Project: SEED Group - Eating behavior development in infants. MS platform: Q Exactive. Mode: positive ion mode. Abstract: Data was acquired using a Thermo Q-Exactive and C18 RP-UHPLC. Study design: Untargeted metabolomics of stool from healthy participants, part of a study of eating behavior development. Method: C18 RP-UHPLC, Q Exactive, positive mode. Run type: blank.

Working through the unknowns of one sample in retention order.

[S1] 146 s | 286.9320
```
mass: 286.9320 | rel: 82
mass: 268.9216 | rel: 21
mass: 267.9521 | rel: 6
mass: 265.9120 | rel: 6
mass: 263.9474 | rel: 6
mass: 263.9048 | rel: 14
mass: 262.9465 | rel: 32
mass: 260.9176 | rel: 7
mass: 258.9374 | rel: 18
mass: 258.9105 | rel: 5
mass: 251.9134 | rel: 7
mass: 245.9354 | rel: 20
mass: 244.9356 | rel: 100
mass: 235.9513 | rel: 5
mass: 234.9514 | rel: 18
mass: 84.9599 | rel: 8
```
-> Reads as inorganic or metal-containing ion.

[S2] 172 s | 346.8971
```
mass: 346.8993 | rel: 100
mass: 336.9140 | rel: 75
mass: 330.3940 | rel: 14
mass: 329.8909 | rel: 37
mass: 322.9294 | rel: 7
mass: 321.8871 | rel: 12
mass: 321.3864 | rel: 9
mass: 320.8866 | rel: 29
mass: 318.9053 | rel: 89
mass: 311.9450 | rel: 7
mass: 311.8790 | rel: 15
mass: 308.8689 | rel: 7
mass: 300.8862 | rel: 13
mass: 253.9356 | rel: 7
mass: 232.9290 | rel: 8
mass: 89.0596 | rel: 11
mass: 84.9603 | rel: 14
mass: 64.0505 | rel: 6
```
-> Reads as inorganic or metal-containing ion.

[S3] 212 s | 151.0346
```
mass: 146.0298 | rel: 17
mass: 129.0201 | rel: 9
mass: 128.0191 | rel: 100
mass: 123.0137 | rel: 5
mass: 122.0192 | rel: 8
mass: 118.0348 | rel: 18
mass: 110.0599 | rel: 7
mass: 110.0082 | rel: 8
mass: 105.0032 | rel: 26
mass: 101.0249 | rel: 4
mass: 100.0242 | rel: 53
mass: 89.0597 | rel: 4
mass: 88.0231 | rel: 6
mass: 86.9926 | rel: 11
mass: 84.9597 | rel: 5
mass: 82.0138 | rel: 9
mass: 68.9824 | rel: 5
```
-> Reads as magnesium adduct ion (MgC5H7N2O2+). This scan alone may not settle the call.

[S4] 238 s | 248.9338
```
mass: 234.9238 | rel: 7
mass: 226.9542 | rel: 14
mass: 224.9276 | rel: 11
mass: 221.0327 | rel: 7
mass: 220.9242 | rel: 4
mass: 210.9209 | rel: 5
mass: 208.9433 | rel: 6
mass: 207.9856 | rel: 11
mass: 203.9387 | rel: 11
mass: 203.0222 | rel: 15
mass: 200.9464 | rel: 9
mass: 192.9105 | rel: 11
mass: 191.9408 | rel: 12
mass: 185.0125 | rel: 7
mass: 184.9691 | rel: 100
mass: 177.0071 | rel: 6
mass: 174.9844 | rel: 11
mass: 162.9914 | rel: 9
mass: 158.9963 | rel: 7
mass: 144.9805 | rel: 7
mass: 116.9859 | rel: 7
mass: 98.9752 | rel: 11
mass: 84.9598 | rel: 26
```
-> Reads as inorganic or metal-containing ion.

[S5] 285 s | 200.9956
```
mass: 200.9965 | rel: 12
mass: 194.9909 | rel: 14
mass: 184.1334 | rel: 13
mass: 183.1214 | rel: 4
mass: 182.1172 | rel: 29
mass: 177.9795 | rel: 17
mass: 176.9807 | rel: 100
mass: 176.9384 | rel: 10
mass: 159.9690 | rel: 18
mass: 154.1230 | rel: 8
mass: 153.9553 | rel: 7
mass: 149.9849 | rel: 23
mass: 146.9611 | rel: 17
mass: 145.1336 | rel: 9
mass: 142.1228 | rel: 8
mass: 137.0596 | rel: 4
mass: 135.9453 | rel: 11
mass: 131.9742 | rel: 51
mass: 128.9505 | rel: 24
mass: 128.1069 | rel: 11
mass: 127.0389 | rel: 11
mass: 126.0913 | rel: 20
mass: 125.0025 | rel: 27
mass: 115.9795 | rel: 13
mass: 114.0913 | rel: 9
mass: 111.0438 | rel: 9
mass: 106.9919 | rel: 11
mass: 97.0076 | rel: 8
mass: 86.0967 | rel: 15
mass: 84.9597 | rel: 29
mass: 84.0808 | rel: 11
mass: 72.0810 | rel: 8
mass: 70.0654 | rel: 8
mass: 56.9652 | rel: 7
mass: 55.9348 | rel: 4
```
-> Reads as inorganic or metal-containing ion. This scan alone may not settle the call.

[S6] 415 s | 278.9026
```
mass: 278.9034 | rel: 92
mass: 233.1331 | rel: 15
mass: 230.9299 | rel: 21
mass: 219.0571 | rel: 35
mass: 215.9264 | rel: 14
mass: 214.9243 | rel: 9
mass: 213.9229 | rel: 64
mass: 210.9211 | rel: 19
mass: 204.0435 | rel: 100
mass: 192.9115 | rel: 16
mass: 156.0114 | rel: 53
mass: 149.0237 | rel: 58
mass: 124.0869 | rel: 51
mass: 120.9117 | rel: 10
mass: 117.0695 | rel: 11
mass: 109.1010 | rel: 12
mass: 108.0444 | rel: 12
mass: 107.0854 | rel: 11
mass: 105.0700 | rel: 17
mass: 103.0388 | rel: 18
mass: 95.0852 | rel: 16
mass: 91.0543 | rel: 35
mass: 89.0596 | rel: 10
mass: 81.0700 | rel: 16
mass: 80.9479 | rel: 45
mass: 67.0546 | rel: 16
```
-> By mass alone: 67.0546 C5H7+.

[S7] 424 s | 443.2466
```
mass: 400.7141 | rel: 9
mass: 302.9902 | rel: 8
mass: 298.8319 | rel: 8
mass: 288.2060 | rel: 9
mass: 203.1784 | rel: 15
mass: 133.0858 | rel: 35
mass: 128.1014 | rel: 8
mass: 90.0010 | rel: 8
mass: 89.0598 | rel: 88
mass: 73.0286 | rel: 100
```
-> Ion C19H39O11+, likely [M+H]+ of C19H38O11; structure open.
Peak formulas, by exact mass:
- 73.0286: C3H5O2+
- 89.0598: C4H9O2+
- 133.0858: C6H13O3+
- 203.1784: C15H23+
Structure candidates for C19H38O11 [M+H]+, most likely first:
- O=COCCOCCOCCOCCOCCOCCOCCOCCOCCO (in silico) (17%)
- O=C(O)CCOCCOCCOCCOCCOCCOCCOCCOCCO (5%)
- none of these (78%)

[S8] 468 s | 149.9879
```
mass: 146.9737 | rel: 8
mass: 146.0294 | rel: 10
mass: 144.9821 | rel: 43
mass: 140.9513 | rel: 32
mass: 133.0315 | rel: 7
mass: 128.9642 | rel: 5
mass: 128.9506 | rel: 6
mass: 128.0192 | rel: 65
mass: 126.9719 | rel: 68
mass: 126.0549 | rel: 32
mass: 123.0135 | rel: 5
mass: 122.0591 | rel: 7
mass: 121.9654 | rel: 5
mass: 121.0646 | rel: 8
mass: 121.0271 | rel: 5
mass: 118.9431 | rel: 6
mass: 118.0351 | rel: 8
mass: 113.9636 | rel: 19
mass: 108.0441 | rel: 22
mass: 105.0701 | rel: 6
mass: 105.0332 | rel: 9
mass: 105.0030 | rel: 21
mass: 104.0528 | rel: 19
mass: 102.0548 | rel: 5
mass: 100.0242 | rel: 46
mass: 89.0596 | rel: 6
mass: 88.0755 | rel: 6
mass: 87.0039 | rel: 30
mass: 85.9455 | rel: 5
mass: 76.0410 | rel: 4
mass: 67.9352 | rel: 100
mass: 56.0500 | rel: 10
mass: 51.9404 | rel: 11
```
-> Not annotated.

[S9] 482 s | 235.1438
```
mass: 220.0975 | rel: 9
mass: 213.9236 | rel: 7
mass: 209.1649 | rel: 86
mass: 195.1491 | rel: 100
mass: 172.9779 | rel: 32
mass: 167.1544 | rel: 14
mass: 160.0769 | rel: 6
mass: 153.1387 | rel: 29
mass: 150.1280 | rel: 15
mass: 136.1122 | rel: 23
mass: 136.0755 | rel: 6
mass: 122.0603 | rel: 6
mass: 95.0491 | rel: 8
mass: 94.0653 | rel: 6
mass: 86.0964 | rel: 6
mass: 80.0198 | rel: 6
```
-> Best ion formula, uncertain: C13H19N2O2+. This ion alone may not settle the call.
Peak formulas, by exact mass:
- 86.0964: C5H12N+
- 94.0653: C6H8N+
- 95.0491: C6H7O+
- 122.0603: C7H8NO+
- 136.0755: C8H10NO+ (C5H9NO lost)
- 136.1122: C9H14N+ (C4H5NO2 lost)
- 150.1280: C10H16N+ (C3H3NO2 lost)
- 153.1387: C9H17N2+ (C4H2O2 lost)

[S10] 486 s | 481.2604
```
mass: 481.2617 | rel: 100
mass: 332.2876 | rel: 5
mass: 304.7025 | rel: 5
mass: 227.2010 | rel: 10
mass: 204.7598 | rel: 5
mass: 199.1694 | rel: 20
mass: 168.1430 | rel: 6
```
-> [M+Na]+ of C20H42O11, probably decaethylene glycol, OCCOCCOCCOCCOCCOCCOCCOCCOCCOCCO. This ion alone may not settle the call.
Peak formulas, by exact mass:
- 199.1694: C12H23O2+
- 227.2010: C14H27O2+
- 481.2617: C20H42NaO11+ (precursor)

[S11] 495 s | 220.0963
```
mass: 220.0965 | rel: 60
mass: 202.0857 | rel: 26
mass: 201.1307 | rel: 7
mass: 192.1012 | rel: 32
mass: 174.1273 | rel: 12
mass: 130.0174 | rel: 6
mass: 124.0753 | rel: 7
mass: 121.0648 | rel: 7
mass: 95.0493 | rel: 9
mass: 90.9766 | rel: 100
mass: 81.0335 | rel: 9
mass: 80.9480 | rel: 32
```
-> Best ion formula, uncertain: C12H14NO3+. This scan alone may not settle the call.
